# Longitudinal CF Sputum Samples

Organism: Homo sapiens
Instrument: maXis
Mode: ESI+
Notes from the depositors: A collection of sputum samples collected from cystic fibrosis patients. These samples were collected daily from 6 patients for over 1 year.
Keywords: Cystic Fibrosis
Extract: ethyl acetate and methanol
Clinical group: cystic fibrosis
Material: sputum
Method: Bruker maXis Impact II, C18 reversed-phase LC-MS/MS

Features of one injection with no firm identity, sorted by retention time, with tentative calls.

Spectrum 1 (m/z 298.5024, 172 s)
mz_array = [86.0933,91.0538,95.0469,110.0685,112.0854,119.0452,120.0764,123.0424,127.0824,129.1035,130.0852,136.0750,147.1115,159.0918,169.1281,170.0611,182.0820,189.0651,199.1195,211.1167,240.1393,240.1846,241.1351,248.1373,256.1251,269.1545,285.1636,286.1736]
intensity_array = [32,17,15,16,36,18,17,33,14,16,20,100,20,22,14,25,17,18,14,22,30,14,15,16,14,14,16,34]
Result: Fragments with one fitting formula: 91.0538 C7H7+. No confident formula. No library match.

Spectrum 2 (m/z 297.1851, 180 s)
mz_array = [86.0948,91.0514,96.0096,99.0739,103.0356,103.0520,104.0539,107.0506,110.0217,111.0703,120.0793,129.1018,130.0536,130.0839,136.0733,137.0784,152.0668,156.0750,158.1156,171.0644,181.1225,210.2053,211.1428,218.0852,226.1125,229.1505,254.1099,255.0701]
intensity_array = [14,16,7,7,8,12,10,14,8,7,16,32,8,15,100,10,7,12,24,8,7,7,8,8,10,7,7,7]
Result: No confident formula. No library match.

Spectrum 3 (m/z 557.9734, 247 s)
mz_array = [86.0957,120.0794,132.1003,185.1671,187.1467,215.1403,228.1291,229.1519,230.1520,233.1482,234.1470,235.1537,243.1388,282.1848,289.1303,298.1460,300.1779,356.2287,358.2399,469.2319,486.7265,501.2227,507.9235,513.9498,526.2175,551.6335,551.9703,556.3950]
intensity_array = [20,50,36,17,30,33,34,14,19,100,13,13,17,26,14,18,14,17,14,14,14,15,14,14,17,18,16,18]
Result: Fragments with one fitting formula: 120.0794 C8H10N+, 86.0957 C5H12N+. No confident formula. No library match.

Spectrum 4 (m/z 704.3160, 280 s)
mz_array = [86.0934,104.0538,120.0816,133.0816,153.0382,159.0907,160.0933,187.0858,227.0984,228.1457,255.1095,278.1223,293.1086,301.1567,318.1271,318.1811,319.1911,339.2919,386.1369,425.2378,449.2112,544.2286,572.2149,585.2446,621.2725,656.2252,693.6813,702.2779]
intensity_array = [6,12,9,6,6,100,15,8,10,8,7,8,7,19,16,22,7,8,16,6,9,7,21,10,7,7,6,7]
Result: Fragments with one fitting formula: 159.0907 C10H11N2+. No confident formula. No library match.

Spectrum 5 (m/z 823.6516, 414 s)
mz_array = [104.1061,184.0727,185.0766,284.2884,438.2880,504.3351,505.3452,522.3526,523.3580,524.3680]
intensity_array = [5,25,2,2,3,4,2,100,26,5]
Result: A weak lead: PS O-38:0, C44H88NO9P, [M+NH4]+. (p = 0.52).
Peaks: 104.1061 C5H14NO+ | 522.3526 C26H53NO7P+ | 524.3680 C26H55NO7P+

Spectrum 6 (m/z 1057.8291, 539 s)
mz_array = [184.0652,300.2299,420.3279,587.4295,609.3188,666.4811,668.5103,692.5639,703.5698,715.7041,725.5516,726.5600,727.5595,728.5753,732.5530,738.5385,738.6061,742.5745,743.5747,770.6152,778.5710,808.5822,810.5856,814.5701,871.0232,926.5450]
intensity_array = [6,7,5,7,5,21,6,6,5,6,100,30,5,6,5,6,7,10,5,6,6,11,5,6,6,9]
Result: Tentative composition C63H114N2O8P+. (p = 0.59).
Peaks: 300.2299 C20H30NO+ | 666.4811 C38H69NO6P+ | 668.5103 C42H71NO3P+ | 725.5516 C41H78N2O6P+ | 738.5385 C42H77NO7P+ | 742.5745 C45H79N2O4P+• | 770.6152 C48H85NO4P+ | 778.5710 C45H81NO7P+ | 808.5822 C46H83NO8P+ | 814.5701 C48H81NO7P+

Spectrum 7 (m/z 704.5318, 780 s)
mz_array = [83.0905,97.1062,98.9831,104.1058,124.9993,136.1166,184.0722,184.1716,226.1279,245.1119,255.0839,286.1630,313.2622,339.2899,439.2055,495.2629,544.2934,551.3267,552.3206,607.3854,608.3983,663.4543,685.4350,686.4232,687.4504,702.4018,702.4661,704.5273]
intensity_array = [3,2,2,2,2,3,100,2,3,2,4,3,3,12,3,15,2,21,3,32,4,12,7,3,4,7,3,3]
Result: A weak lead: SM 32:3;O3, C37H71N2O7P, [M+NH4]+. (p = 0.58)
